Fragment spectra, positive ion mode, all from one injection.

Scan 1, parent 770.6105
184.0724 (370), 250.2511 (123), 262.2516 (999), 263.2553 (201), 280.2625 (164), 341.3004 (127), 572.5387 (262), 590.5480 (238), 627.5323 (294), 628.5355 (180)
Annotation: Mass differences fit C6H12O6 to 590.5480. Elutes at 11.2 min.

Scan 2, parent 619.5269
263.2338 (195), 337.2736 (799, C21H37O3+), 338.2776 (250), 339.2884 (999, C21H39O3+), 340.2909 (260), 477.9857 (181), 540.0023 (469), 601.5175 (681, C39H69O4+ (H2O lost)), 602.5231 (277), 619.5296 (320, precursor)
Annotation: Ion C39H71O5+, likely [M+H]+ of C39H70O5; structure open. Class: Glycerolipids. A better scan would help confirm this. Elutes at 11.3 min.

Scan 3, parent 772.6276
184.0735 (54), 264.2680 (91, C18H34N+), 282.2772 (181, C18H36NO+), 328.3200 (107, C20H42NO2+), 574.5546 (76, C38H72NO2+), 592.5637 (999, C38H74NO3+), 593.5677 (426), 594.5696 (96), 610.5742 (318, C38H76NO4+), 611.5775 (147)
Annotation: Ion C44H86NO9+, likely [M+H]+ of C44H85NO9; structure open. Class: Sphingolipids. Elutes at 11.4 min.

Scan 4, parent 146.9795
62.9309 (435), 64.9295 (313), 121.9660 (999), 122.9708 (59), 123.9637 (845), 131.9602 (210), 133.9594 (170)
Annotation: Likely inorganic or metal-containing ion. Elutes at 11.7 min.

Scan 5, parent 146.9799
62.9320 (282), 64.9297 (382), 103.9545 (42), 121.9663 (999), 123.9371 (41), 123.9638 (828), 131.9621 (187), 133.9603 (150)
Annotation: Likely inorganic or metal-containing ion. Elutes at 12.3 min.

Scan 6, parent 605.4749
327.2512 (48), 349.2332 (56, C19H34NaO4+), 355.2886 (52), 377.2704 (44), 383.3181 (55, C23H43O4+), 495.4435 (133, C31H59O4+), 496.4441 (46), 517.4249 (67), 603.4128 (53), 605.4767 (999, precursor)
Annotation: Best ion formula, uncertain: C35H66NaO6+. Elutes at 12.6 min.

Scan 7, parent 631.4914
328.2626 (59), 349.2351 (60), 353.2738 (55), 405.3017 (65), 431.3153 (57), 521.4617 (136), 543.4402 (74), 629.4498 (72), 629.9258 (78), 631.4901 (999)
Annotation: The ion is C37H68NaO6+. A better scan would help confirm this. Elutes at 12.6 min.

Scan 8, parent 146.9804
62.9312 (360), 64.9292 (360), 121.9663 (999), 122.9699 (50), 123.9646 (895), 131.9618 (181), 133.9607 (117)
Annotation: Likely inorganic or metal-containing ion. Elutes at 13.1 min.

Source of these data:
Source given for the study: food metagenome
Acquired on: maXis
This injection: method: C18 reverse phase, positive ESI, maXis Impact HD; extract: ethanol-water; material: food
Project: GFOP - Food - Plate1-26;28
